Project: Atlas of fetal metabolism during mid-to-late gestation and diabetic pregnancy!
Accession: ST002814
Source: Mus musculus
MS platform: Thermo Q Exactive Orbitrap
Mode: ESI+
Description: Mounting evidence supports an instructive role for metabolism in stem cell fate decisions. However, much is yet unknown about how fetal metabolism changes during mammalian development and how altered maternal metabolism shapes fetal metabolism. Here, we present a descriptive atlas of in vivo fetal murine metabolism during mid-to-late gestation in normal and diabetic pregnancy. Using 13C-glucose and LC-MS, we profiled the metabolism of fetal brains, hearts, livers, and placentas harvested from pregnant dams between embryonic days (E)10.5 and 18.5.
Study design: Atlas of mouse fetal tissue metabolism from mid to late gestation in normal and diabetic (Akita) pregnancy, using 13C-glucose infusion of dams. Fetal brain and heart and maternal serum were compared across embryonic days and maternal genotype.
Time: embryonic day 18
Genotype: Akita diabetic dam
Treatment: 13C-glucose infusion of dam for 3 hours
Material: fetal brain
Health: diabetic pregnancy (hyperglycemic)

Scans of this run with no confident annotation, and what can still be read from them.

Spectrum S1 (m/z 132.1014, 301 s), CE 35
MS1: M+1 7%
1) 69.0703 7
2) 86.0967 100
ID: Ion C6H14NO2+, likely [M+H]+ of C6H13NO2; structure open.
Candidates for C6H13NO2 [M+H]+, with the chance of each: Norleucine, CCCCC(N)C(=O)O (0.30) | Leucine, CC(C)CC(N)C(=O)O (0.14) | Isoleucine, CCC(C)C(N)C(=O)O (0.04) | other (0.52)
Peak assignments: 69.0703 C5H9+ | 86.0967 C5H12N+

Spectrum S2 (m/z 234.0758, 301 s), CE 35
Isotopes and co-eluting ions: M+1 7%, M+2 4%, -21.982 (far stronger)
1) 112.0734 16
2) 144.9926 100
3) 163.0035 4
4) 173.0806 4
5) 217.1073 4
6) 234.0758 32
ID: Ion C7H17NNaO4S+, likely [M+Na]+ of C7H17NO4S; structure open.
Candidates for C7H17NO4S [M+Na]+, with the chance of each: C[N+](C)(CCO)CCCS(=O)(=O)[O-] (0.32) | other (0.68)
Peak assignments: 112.0734 C4H11NNaO+ | 144.9926 C3H6NaO3S+ | 234.0758 C7H17NNaO4S+ precursor

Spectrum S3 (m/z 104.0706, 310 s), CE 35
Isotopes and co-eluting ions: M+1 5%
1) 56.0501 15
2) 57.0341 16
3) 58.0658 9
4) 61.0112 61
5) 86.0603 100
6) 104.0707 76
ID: Tentatively 3-aminoisobutanoic acid, CC(CN)C(=O)O (C4H9NO2, [M+H]+).
Candidates for C4H9NO2 [M+H]+, with the chance of each: 3-aminoisobutanoic acid, CC(CN)C(=O)O (0.61) | other (0.39)
Peak assignments: 56.0501 C3H6N+ | 57.0341 C3H5O+ | 58.0658 C3H8N+ | 86.0603 C4H8NO+ | 104.0707 C4H10NO2+ precursor

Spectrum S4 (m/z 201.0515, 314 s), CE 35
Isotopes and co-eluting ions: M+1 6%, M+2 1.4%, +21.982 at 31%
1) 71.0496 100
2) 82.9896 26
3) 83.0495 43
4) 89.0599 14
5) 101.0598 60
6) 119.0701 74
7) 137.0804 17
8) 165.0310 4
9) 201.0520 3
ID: [M+H]+ of C5H13O6P, probably OCC(CO)(CO)COP(O)O.
Candidates for C5H13O6P [M+H]+, with the chance of each: OCC(CO)(CO)COP(O)O (0.72) | other (0.28)
Peak assignments: 71.0496 C4H7O+ | 82.9896 H4O3P+ | 83.0495 C5H7O+ | 89.0599 C4H9O2+ | 101.0598 C5H9O2+ | 119.0701 C5H11O3+ (*CC(CO)(CO)CO) | 165.0310 C5H10O4P+ | 201.0520 C5H14O6P+ precursor

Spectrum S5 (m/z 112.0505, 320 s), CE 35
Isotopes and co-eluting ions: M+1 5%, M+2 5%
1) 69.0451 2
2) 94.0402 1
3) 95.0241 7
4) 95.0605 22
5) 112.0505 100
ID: Composition C4H6N3O+; not identified further.

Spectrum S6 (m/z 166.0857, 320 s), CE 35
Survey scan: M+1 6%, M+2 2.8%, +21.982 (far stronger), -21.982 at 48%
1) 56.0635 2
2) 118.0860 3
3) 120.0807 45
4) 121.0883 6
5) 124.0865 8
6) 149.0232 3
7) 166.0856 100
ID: Ion C9H12NO2+, likely [M+H]+ of C9H11NO2; structure open. A better scan would help confirm this.
Candidates for C9H11NO2 [M+H]+, with the chance of each: Phenylalanine, NC(Cc1ccccc1)C(=O)O (0.25) | other (0.75)
Peak assignments: 120.0807 C8H10N+ | 166.0856 C9H12NO2+ precursor

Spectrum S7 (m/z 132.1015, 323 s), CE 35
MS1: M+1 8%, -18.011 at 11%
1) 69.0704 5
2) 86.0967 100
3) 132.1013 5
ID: Tentatively Isoleucine, CCC(C)C(N)C(=O)O or a related isomer (C6H13NO2, [M+H]+).
Candidates for C6H13NO2 [M+H]+, with the chance of each: Isoleucine, CCC(C)C(N)C(=O)O (0.53) | Leucine, CC(C)CC(N)C(=O)O (0.09) | Norleucine, CCCCC(N)C(=O)O (0.03) | other (0.35)
Peak assignments: 69.0704 C5H9+ | 86.0967 C5H12N+ | 132.1013 C6H14NO2+ precursor

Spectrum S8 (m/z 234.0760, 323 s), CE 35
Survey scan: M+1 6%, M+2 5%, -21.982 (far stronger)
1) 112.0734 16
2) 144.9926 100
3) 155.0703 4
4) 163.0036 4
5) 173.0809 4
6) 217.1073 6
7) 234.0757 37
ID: Ion C7H17NNaO4S+, likely [M+Na]+ of C7H17NO4S; structure open.
Candidates for C7H17NO4S [M+Na]+, with the chance of each: C[N+](C)(CCO)CCCS(=O)(=O)[O-] (0.32) | other (0.68)
Peak assignments: 112.0734 C4H11NNaO+ | 144.9926 C3H6NaO3S+ | 163.0036 C3H8NaO4S+ | 234.0757 C7H17NNaO4S+ precursor

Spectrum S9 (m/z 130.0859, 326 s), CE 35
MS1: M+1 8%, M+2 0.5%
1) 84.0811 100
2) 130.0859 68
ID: Ion C6H12NO2+, likely [M+H]+ of C6H11NO2; structure open.
Candidates for C6H11NO2 [M+H]+, with the chance of each: cycloleucine, NC1(C(=O)O)CCCC1 (0.11) | Pipecolic acid, O=C(O)C1CCCCN1 (0.03) | other (0.86)
Peak assignments: 84.0811 C5H10N+ | 130.0859 C6H12NO2+ precursor

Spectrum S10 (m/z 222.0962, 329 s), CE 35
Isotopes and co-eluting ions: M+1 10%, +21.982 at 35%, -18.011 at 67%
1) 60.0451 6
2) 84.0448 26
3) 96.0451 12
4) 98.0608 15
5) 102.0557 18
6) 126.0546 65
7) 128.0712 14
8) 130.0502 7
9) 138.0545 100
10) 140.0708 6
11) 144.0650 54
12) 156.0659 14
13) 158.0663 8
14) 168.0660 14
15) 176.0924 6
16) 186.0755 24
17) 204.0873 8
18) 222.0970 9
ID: Ion C8H16NO6+, likely [M+H]+ of C8H15NO6; structure open.
Candidates for C8H15NO6 [M+H]+, with the chance of each: CN(C=O)C1C(O)OC(CO)C(O)C1O (0.18) | O=CCNC1C(O)OC(CO)C(O)C1O (0.04) | CC(O)C(NC(C(=O)O)C(C)O)C(=O)O (in silico) (0.03) | other (0.75)
Peak assignments: 60.0451 C2H6NO+ | 84.0448 C4H6NO+ | 96.0451 C5H6NO+ | 98.0608 C5H8NO+ | 102.0557 C4H8NO2+ | 126.0546 C6H8NO2+ | 128.0712 C6H10NO2+ | 130.0502 C5H8NO3+ | 138.0545 C7H8NO2+ | 140.0708 C7H10NO2+ | 144.0650 C6H10NO3+ | 156.0659 C7H10NO3+ | 168.0660 C8H10NO3+ | 176.0924 C7H14NO4+ | 186.0755 C8H12NO4+ | 204.0873 C8H14NO5+ | 222.0970 C8H16NO6+ precursor

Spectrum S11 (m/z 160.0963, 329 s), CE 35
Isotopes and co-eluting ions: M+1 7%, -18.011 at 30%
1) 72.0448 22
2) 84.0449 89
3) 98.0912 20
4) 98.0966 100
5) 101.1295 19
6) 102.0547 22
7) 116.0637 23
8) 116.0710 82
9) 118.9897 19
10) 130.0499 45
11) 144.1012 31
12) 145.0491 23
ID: Ion C7H14NO3+, likely [M+H]+ of C7H13NO3; structure open.
Candidates for C7H13NO3 [M+H]+, with the chance of each: 3-hydroxy-2-(prop-2-enylamino)butanoic acid, C=CCNC(C(=O)O)C(C)O (0.07) | 1-(1-hydroxyethyl)pyrrolidine-2-carboxylic acid, CC(O)N1CCCC1C(=O)O (0.04) | other (0.89)
Peak assignments: 72.0448 C3H6NO+ | 84.0449 C4H6NO+ | 98.0966 C6H12N+ | 102.0547 C4H8NO2+ | 116.0710 C5H10NO2+ | 130.0499 C5H8NO3+

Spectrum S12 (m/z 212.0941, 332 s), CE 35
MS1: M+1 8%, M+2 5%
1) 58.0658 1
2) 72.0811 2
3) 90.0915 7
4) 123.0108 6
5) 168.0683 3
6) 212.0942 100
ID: Composition C7H18NO4S+; not identified further.
Candidates for C7H17NO4S [M+H]+, with the chance of each: C[N+](C)(CCO)CCCS(=O)(=O)[O-] (0.30) | other (0.70)
Peak assignments: 58.0658 C3H8N+ | 72.0811 C4H10N+ | 90.0915 C4H12NO+ | 123.0108 C3H7O3S+ | 168.0683 C5H14NO3S+ | 212.0942 C7H18NO4S+ precursor

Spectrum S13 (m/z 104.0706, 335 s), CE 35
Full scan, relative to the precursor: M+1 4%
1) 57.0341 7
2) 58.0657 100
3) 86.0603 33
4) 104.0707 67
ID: [M+H]+ of C4H9NO2, probably 3-aminoisobutanoic acid, CC(CN)C(=O)O.
Candidates for C4H9NO2 [M+H]+, with the chance of each: 3-aminoisobutanoic acid, CC(CN)C(=O)O (0.70) | other (0.30)
Peak assignments: 57.0341 C3H5O+ | 58.0657 C3H8N+ | 86.0603 C4H8NO+ | 104.0707 C4H10NO2+ precursor

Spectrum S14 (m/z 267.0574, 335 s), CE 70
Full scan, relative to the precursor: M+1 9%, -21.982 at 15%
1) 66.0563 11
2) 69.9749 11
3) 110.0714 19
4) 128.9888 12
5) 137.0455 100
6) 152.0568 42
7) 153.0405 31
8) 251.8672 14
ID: Tentatively Pseudouridine, O=c1[nH]cc(C2OC(CO)C(O)C2O)c(=O)[nH]1 or a related isomer (C9H12N2O6, [M+Na]+). Another ion of the same compound would help confirm this.
Peak assignments: 137.0455 C4H9O5+ | 153.0405 C4H9O6+

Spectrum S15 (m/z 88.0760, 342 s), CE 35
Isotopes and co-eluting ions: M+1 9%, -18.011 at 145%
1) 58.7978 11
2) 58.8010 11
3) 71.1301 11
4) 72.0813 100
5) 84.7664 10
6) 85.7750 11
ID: Composition C4H10NO+; not identified further. A better scan would help confirm this.

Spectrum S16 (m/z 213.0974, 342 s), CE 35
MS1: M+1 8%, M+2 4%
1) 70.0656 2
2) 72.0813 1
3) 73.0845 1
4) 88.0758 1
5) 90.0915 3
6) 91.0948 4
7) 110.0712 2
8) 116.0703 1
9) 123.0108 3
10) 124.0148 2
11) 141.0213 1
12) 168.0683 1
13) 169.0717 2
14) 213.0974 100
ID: Composition C7H18NO4S+; not identified further. Class: Organic sulfonic acids and derivatives. What was isolated is the M+1 isotope of that ion.

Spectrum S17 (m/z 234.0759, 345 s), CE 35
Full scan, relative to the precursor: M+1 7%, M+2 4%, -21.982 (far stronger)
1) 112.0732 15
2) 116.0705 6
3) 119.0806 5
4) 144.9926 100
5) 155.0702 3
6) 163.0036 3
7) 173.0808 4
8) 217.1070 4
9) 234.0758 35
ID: Tentatively C[N+](C)(CCO)CCCS(=O)(=O)[O-] (C7H17NO4S, [M+Na]+).
Candidates for C7H17NO4S [M+Na]+, with the chance of each: C[N+](C)(CCO)CCCS(=O)(=O)[O-] (0.58) | other (0.42)
Peak assignments: 112.0732 C4H11NNaO+ | 116.0705 C5H10NO2+ | 144.9926 C3H6NaO3S+ | 234.0758 C7H17NNaO4S+ precursor

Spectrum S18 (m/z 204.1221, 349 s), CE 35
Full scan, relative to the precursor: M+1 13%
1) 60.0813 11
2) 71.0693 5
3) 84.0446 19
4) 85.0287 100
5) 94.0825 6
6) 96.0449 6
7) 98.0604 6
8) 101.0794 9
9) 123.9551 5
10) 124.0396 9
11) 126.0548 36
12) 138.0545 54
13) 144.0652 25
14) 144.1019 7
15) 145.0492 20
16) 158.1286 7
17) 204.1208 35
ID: Tentatively Acetylcarnitine, CC(=O)OC(CC(=O)O)C[N+](C)(C)C or a related isomer (C9H18NO4, [M]+). Class: Fatty Acyls.
Candidates for C9H18NO4 [M+H]+, with the chance of each: Acetylcarnitine, CC(=O)OC(CC(=O)O)C[N+](C)(C)C (0.30) | other (0.70)
Peak assignments: 60.0813 C3H10N+ | 84.0446 C4H6NO+ | 85.0287 C4H5O2+ | 96.0449 C5H6NO+ | 98.0604 C5H8NO+ | 124.0396 C6H6NO2+ | 126.0548 C6H8NO2+ | 138.0545 C7H8NO2+ | 144.0652 C6H10NO3+ | 144.1019 C7H14NO2+ | 145.0492 C6H9O4+ | 204.1208 C9H18NO4+ precursor

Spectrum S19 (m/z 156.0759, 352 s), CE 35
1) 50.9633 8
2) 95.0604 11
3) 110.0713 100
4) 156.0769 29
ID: Ion C6H10N3O2+, likely [M+H]+ of C6H9N3O2; structure open. Class: Carboxylic acids and derivatives.
Peak assignments: 95.0604 C5H7N2+ | 110.0713 C5H8N3+ | 156.0769 C6H10N3O2+ precursor

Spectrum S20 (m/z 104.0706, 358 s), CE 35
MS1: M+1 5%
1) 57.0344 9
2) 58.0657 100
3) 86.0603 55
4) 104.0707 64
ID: [M+H]+ of C4H9NO2, probably 3-aminoisobutanoic acid, CC(CN)C(=O)O.
Candidates for C4H9NO2 [M+H]+, with the chance of each: 3-aminoisobutanoic acid, CC(CN)C(=O)O (0.70) | other (0.30)
Peak assignments: 57.0344 C3H5O+ | 58.0657 C3H8N+ | 86.0603 C4H8NO+ | 104.0707 C4H10NO2+ precursor

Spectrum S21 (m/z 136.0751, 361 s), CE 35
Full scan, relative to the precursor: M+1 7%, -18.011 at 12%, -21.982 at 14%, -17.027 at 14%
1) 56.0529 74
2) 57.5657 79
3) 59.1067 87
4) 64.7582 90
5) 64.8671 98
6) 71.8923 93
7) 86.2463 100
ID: Composition C8H10NO+; not identified further. Possibly formed in the source. Some main peaks are unassigned, so the spectrum may be mixed.

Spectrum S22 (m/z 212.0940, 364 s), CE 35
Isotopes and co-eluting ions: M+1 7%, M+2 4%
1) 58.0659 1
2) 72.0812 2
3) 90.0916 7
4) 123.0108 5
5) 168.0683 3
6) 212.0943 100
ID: Composition C7H18NO4S+; not identified further. Class: Organic sulfonic acids and derivatives.
Candidates for C7H17NO4S [M+H]+, with the chance of each: C[N+](C)(CCO)CCCS(=O)(=O)[O-] (0.30) | other (0.70)
Peak assignments: 58.0659 C3H8N+ | 72.0812 C4H10N+ | 90.0916 C4H12NO+ | 123.0108 C3H7O3S+ | 168.0683 C5H14NO3S+ | 212.0943 C7H18NO4S+ precursor

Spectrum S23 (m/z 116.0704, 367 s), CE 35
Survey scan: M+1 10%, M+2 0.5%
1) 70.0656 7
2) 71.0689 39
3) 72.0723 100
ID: Tentative composition C5H10NO2+. Some main peaks are unassigned, so the spectrum may be mixed.

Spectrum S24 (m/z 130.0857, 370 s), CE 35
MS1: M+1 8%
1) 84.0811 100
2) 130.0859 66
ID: Ion C6H12NO2+, likely [M+H]+ of C6H11NO2; structure open.
Candidates for C6H11NO2 [M+H]+, with the chance of each: Pipecolic acid, O=C(O)C1CCCCN1 (0.26) | cycloleucine, NC1(C(=O)O)CCCC1 (0.08) | N-Methyl-L-proline, CN1CCCC1C(=O)O (0.03) | other (0.63)
Peak assignments: 84.0811 C5H10N+ | 130.0859 C6H12NO2+ precursor

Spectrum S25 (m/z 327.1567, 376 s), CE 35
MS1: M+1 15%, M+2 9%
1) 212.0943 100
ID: Ranked ion formulas (unconfirmed): C14H24N4O3P+, score 0.17; C12H27N2O6S+, score 0.15.
